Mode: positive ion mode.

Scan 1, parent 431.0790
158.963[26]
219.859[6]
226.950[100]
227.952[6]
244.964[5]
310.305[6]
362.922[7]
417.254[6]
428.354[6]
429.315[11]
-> Likely inorganic or metal-containing ion. Confidence 0.80. tR 649 s.

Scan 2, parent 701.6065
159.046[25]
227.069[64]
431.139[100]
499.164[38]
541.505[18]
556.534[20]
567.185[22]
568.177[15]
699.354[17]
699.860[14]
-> Ion formula probably C43H82NaO5+. This ion alone may not settle the call. tR 661 s.

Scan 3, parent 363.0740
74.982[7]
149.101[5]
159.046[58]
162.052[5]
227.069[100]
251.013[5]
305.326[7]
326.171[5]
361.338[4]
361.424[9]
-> Likely inorganic or metal-containing ion. This scan alone may not settle the call. Confidence 0.73. tR 703 s.

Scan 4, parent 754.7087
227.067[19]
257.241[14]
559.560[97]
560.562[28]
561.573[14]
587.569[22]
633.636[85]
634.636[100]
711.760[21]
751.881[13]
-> Ion formula probably C50H92NO3+. This scan alone may not settle the call. Much of the strong signal is not assigned to this ion. tR 712 s.

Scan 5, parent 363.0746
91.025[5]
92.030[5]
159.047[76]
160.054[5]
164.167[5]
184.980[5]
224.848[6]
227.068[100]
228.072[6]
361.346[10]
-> Likely inorganic or metal-containing ion. This scan alone may not settle the call. Confidence 0.67. tR 735 s.

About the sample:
Sample origin: Cyanobacteria
MS platform: maXis
Preparation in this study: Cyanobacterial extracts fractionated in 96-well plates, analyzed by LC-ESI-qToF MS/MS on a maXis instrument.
Method: LC-ESI-qToF MS/MS, maXis
Study: Cyanobacteria
MassIVE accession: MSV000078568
